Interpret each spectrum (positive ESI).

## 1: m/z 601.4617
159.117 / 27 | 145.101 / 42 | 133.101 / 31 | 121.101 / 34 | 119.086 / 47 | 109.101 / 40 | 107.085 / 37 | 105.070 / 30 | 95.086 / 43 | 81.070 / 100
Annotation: Formula candidates: C41H61O3+ (score 0.77, explains 100%); C33H65N2O5S+ (score 0.11, explains 100%). If right, neutral C41H60O3, [M+H]+. Under C41H61O3+: assigned ions: 159.117 C12H15+, 145.101 C11H13+, 133.101 C10H13+, 121.101 C9H13+, 119.086 C9H11+, 109.101 C8H13+, 107.085 C8H11+, 105.070 C8H9+, 95.086 C7H11+, 81.070 C6H9+. Eluted at 10.1 min.

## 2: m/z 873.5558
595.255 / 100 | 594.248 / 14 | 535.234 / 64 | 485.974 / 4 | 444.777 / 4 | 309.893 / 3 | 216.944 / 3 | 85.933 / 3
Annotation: Likely formula C54H72N4O6 ([M+H]+, ion C54H73N4O6+). Class: Tetrapyrroles and derivatives. Eluted at 10.7 min.
Fragment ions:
- m/z 595.255 C34H35N4O6+
- m/z 594.248 C34H34N4O6+•
- m/z 535.234 C32H31N4O4+
Ranked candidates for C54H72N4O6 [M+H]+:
- CCC1=C(C)c2cc3[nH]c(cc4nc(c5c6[nH]c(cc1n2)c(C)c6C(=O)C5C(=O)OC)C(CCC(=O)OCC=C(C)CCCC(C)CCCC(C)CCCC(C)C)C4C)c(C)c3C=O, p=0.30
- C=CC1=C(C)C2=NC1=CC1=NC(=CC3=C(C)C4=C(O)C(O)(C(=O)OC)C(=C5NC(=C2)CC5CCC(=O)OCC=C(C)CCCC(C)CCCC(C)CCCC(C)C)C4=N3)C(CC)=C1C, p=0.05
- other, p=0.65

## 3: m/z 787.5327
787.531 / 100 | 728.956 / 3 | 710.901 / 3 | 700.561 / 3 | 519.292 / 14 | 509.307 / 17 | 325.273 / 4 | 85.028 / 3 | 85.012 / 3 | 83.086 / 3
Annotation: Best ion formula, uncertain: C44H76NaO10+. Eluted at 10.5 min.
Fragment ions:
- m/z 787.531 C44H76NaO10+ (precursor)
- m/z 519.292 C27H44NaO8+
- m/z 509.307 C26H46NaO8+
- m/z 325.273 C20H37O3+
- m/z 85.028 C4H5O2+
- m/z 83.086 C6H11+

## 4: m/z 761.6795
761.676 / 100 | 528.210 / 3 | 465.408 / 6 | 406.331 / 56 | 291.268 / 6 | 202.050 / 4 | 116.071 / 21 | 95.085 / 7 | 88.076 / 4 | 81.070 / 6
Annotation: Small ions: 116.071 C5H10NO2+, 95.085 C7H11+, 88.076 C4H10NO+, 81.070 C6H9+. Eluted at 11.1 min.

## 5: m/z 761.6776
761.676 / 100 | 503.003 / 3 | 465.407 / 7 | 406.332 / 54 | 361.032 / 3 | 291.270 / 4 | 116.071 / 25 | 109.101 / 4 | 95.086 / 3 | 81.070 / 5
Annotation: Small ions: 116.071 C5H10NO2+, 109.101 C8H13+, 95.086 C7H11+, 81.070 C6H9+. Eluted at 10.7 min.

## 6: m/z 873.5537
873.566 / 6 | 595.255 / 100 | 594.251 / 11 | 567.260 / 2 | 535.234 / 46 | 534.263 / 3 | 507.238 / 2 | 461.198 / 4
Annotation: Likely formula C54H72N4O6 ([M+H]+, ion C54H73N4O6+). Class: Tetrapyrroles and derivatives. Eluted at 10.8 min.
Fragment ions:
- m/z 595.255 C34H35N4O6+
- m/z 535.234 C32H31N4O4+
Ranked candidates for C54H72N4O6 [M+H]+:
- CCC1=C(C)c2cc3[nH]c(cc4nc(c5c6[nH]c(cc1n2)c(C)c6C(=O)C5C(=O)OC)C(CCC(=O)OCC=C(C)CCCC(C)CCCC(C)CCCC(C)C)C4C)c(C)c3C=O, p=0.30
- C=CC1=C(C)C2=NC1=CC1=NC(=CC3=C(C)C4=C(O)C(O)(C(=O)OC)C(=C5NC(=C2)CC5CCC(=O)OCC=C(C)CCCC(C)CCCC(C)CCCC(C)C)C4=N3)C(CC)=C1C, p=0.05
- other, p=0.65

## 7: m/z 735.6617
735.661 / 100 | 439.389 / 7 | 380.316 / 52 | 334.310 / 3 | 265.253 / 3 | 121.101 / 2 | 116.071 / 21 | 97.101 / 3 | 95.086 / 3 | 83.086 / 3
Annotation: Formula candidates: C45H87N2O5+ (score 0.63, explains 97%). Under C45H87N2O5+: fragment formulas: 439.389 C26H51N2O3+, 380.316 C23H42NO3+, 334.310 C22H40NO+, 265.253 C18H33O+, 121.101 C9H13+, 116.071 C5H10NO2+, 97.101 C7H13+, 95.086 C7H11+, 83.086 C6H11+. Eluted at 10.7 min.

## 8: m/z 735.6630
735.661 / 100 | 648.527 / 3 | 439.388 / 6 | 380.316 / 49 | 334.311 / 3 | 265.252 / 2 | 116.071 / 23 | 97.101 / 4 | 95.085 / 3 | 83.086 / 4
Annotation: Formula candidates: C45H87N2O5+ (score 0.26, explains 92%). Small ions: 116.071 C5H10NO2+, 97.101 C7H13+, 95.085 C7H11+, 83.086 C6H11+. Eluted at 11.0 min.

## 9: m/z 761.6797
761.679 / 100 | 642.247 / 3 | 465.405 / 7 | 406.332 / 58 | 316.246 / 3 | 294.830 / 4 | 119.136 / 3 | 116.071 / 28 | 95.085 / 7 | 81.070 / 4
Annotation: Small ions: 116.071 C5H10NO2+, 95.085 C7H11+, 81.070 C6H9+. Eluted at 10.9 min.

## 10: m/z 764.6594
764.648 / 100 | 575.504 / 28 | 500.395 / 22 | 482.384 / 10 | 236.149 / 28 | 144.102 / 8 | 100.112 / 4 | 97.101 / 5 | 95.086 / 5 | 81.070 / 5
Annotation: Small ions: 144.102 C7H14NO2+, 100.112 C6H14N+, 97.101 C7H13+, 95.086 C7H11+, 81.070 C6H9+. Eluted at 10.1 min.

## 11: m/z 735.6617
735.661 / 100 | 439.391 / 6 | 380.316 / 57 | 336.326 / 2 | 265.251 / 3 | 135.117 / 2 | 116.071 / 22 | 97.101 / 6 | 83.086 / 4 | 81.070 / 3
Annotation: Formula candidates: C45H87N2O5+ (score 0.70, explains 82%). Under C45H87N2O5+: fragment formulas: 439.391 C26H51N2O3+, 380.316 C23H42NO3+, 135.117 C10H15+, 116.071 C5H10NO2+, 97.101 C7H13+, 83.086 C6H11+, 81.070 C6H9+. Eluted at 11.1 min.

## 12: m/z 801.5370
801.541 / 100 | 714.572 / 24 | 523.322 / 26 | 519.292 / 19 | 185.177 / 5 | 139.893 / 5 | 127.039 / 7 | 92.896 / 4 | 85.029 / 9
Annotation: Small ions: 127.039 C6H7O3+, 85.029 C4H5O2+. Eluted at 10.9 min.

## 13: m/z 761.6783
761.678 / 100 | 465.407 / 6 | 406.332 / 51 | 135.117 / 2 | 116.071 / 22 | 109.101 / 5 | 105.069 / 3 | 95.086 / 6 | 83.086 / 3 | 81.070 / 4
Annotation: Small ions: 116.071 C5H10NO2+, 109.101 C8H13+, 105.069 C8H9+, 95.086 C7H11+, 83.086 C6H11+, 81.070 C6H9+. Eluted at 10.8 min.

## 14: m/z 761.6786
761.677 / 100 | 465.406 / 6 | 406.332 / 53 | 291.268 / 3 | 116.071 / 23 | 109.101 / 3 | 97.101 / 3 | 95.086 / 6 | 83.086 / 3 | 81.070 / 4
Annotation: Small ions: 116.071 C5H10NO2+, 109.101 C8H13+, 97.101 C7H13+, 95.086 C7H11+, 83.086 C6H11+, 81.070 C6H9+. Eluted at 10.5 min.

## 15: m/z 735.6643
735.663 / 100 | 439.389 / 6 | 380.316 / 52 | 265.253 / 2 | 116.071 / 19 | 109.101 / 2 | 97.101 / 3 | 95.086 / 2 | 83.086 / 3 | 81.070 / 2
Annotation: Small ions: 116.071 C5H10NO2+, 97.101 C7H13+, 83.086 C6H11+. Eluted at 10.5 min.

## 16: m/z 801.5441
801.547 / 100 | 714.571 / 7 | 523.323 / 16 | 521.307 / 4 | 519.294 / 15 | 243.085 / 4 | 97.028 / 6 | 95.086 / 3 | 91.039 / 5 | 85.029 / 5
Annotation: Small ions: 97.028 C5H5O2+, 95.086 C7H11+, 91.039 C3H7O3+, 85.029 C4H5O2+. Eluted at 10.8 min.

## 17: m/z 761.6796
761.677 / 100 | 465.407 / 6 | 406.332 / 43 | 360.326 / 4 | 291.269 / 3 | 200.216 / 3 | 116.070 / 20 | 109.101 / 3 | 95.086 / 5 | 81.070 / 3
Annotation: Small ions: 116.070 C5H10NO2+, 109.101 C8H13+, 95.086 C7H11+, 81.070 C6H9+. Eluted at 11.0 min.

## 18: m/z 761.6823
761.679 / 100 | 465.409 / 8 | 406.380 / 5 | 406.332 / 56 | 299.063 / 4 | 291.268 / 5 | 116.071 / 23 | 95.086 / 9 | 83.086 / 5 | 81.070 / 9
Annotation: Small ions: 116.071 C5H10NO2+, 95.086 C7H11+, 83.086 C6H11+, 81.070 C6H9+. Eluted at 10.9 min.

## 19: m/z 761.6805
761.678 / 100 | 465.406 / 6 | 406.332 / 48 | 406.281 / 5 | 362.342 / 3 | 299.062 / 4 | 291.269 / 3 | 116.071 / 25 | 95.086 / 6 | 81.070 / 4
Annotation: Small ions: 116.071 C5H10NO2+, 95.086 C7H11+, 81.070 C6H9+. Eluted at 10.8 min.

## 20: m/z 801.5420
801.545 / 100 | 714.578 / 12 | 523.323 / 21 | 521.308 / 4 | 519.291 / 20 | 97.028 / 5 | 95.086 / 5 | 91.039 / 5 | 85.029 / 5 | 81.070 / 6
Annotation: Small ions: 95.086 C7H11+, 91.039 C3H7O3+, 85.029 C4H5O2+, 81.070 C6H9+. Eluted at 10.8 min.

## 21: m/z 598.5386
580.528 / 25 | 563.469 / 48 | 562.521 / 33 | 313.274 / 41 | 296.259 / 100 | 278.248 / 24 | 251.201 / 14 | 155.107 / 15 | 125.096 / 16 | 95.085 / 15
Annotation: A weak lead: Cer 36:1;O4, C36H71NO5, [M+H]+. A better scan would help confirm this. Eluted at 10.6 min.
Fragment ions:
- m/z 580.528 C36H70NO4+ loss of H2O
- m/z 562.521 C36H68NO3+ loss of 2 H2O
- m/z 313.274 C19H37O3+
- m/z 296.259 C18H34NO2+
- m/z 278.248 C18H32NO+
- m/z 251.201 C16H27O2+
- m/z 155.107 C9H15O2+
- m/z 125.096 C8H13O+
- m/z 95.085 C7H11+

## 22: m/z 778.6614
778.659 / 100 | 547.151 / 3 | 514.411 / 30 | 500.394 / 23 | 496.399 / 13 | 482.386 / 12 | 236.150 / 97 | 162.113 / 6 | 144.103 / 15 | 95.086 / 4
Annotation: Small ions: 162.113 C7H16NO3+, 144.103 C7H14NO2+. Eluted at 10.8 min.

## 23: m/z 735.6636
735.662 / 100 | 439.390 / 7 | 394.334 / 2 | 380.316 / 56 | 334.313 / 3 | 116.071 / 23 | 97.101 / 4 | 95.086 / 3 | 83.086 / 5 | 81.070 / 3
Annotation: Formula candidates: C45H87N2O5+ (score 0.09, explains 92%). Small ions: 116.071 C5H10NO2+, 97.101 C7H13+, 95.086 C7H11+, 83.086 C6H11+, 81.070 C6H9+. Eluted at 10.5 min.

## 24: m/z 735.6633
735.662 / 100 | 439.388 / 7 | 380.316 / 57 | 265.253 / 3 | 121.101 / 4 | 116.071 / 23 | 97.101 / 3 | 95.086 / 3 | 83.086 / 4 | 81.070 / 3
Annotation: Formula candidates: C45H87N2O5+ (score 0.18, explains 94%). Small ions: 121.101 C9H13+, 116.071 C5H10NO2+, 83.086 C6H11+, 81.070 C6H9+. Eluted at 10.9 min.

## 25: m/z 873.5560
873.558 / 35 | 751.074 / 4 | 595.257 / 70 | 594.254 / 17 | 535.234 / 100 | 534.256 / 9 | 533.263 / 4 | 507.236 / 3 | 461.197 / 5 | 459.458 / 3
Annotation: Likely formula C54H72N4O6 ([M+H]+, ion C54H73N4O6+). Class: Tetrapyrroles and derivatives. Eluted at 10.3 min.
Fragment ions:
- m/z 873.558 C54H73N4O6+ (precursor)
- m/z 595.257 C34H35N4O6+
- m/z 535.234 C32H31N4O4+
Ranked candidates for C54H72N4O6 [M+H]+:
- CCC1=C(C)c2cc3[nH]c(cc4nc(c5c6[nH]c(cc1n2)c(C)c6C(=O)C5C(=O)OC)C(CCC(=O)OCC=C(C)CCCC(C)CCCC(C)CCCC(C)C)C4C)c(C)c3C=O, p=0.30
- C=CC1=C(C)C2=NC1=CC1=NC(=CC3=C(C)C4=C(O)C(O)(C(=O)OC)C(=C5NC(=C2)CC5CCC(=O)OCC=C(C)CCCC(C)CCCC(C)CCCC(C)C)C4=N3)C(CC)=C1C, p=0.05
- other, p=0.65

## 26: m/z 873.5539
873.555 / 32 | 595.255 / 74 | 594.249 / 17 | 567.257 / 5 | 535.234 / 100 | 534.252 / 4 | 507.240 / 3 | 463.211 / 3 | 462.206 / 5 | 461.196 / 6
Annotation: Likely formula C54H72N4O6 ([M+H]+, ion C54H73N4O6+). Class: Tetrapyrroles and derivatives. Eluted at 10.2 min.
Fragment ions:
- m/z 873.555 C54H73N4O6+ (precursor)
- m/z 595.255 C34H35N4O6+
- m/z 594.249 C34H34N4O6+•
- m/z 535.234 C32H31N4O4+
- m/z 462.206 C31H28NO3+
Ranked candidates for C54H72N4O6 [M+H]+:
- CCC1=C(C)c2cc3[nH]c(cc4nc(c5c6[nH]c(cc1n2)c(C)c6C(=O)C5C(=O)OC)C(CCC(=O)OCC=C(C)CCCC(C)CCCC(C)CCCC(C)C)C4C)c(C)c3C=O, p=0.30
- C=CC1=C(C)C2=NC1=CC1=NC(=CC3=C(C)C4=C(O)C(O)(C(=O)OC)C(=C5NC(=C2)CC5CCC(=O)OCC=C(C)CCCC(C)CCCC(C)CCCC(C)C)C4=N3)C(CC)=C1C, p=0.05
- other, p=0.65

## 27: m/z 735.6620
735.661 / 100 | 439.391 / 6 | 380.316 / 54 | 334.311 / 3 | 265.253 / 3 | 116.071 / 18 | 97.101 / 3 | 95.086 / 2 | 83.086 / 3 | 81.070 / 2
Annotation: Formula candidates: C45H87N2O5+ (score 0.59, explains 97%). Under C45H87N2O5+: main product ions: 439.391 C26H51N2O3+, 380.316 C23H42NO3+, 334.311 C22H40NO+, 265.253 C18H33O+, 116.071 C5H10NO2+, 97.101 C7H13+, 95.086 C7H11+, 83.086 C6H11+, 81.070 C6H9+. Eluted at 10.6 min.

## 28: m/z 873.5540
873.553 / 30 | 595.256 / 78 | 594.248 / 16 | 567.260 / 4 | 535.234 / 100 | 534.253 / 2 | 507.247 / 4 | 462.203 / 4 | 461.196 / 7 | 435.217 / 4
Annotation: Likely formula C54H72N4O6 ([M+H]+, ion C54H73N4O6+). Class: Tetrapyrroles and derivatives. Eluted at 10.1 min.
Fragment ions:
- m/z 873.553 C54H73N4O6+ (precursor)
- m/z 595.256 C34H35N4O6+
- m/z 594.248 C34H34N4O6+•
- m/z 567.260 C33H35N4O5+
- m/z 535.234 C32H31N4O4+
Ranked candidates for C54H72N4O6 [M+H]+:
- CCC1=C(C)c2cc3[nH]c(cc4nc(c5c6[nH]c(cc1n2)c(C)c6C(=O)C5C(=O)OC)C(CCC(=O)OCC=C(C)CCCC(C)CCCC(C)CCCC(C)C)C4C)c(C)c3C=O, p=0.30
- C=CC1=C(C)C2=NC1=CC1=NC(=CC3=C(C)C4=C(O)C(O)(C(=O)OC)C(=C5NC(=C2)CC5CCC(=O)OCC=C(C)CCCC(C)CCCC(C)CCCC(C)C)C4=N3)C(CC)=C1C, p=0.05
- other, p=0.65

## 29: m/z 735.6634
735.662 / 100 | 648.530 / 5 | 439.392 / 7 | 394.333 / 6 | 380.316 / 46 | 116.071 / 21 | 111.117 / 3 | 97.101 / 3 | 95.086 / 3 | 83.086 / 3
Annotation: Formula candidates: C45H87N2O5+ (score 0.09, explains 78%). Small ions: 116.071 C5H10NO2+, 111.117 C8H15+, 97.101 C7H13+, 95.086 C7H11+, 83.086 C6H11+. Eluted at 10.4 min.

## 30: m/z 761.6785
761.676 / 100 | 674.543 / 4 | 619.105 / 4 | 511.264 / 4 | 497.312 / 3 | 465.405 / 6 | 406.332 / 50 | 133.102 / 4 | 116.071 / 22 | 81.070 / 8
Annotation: Small ions: 133.102 C10H13+, 116.071 C5H10NO2+, 81.070 C6H9+. Eluted at 10.4 min.

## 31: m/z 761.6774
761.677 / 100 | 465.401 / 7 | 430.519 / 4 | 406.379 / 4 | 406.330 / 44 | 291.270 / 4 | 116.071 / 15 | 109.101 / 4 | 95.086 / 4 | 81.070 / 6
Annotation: Small ions: 116.071 C5H10NO2+, 109.101 C8H13+, 95.086 C7H11+, 81.070 C6H9+. Eluted at 11.1 min.

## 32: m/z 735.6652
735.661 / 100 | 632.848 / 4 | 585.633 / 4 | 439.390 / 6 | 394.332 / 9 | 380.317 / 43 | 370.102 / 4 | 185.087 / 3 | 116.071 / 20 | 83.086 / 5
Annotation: Small ions: 116.071 C5H10NO2+, 83.086 C6H11+. Eluted at 10.3 min.

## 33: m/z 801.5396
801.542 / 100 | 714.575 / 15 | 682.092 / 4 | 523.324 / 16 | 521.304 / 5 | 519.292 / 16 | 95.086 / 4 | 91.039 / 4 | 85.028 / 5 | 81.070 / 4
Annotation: Small ions: 95.086 C7H11+, 91.039 C3H7O3+, 85.028 C4H5O2+, 81.070 C6H9+. Eluted at 10.8 min.

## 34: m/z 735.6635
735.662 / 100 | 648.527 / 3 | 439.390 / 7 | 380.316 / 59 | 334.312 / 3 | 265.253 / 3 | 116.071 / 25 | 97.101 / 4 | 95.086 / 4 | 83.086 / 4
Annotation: Formula candidates: C45H87N2O5+ (score 0.12, explains 88%). Small ions: 116.071 C5H10NO2+, 97.101 C7H13+, 95.086 C7H11+, 83.086 C6H11+. Eluted at 10.9 min.

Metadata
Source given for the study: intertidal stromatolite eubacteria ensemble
MS platform: Q Exactive
Preparation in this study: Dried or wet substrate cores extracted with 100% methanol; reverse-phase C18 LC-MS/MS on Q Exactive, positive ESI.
Core depth: top
Time: day 2
Extract: methanol (100%)
Setting: Inflow of pool
Method: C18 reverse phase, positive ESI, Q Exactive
Material: stromatolite substrate core
Title: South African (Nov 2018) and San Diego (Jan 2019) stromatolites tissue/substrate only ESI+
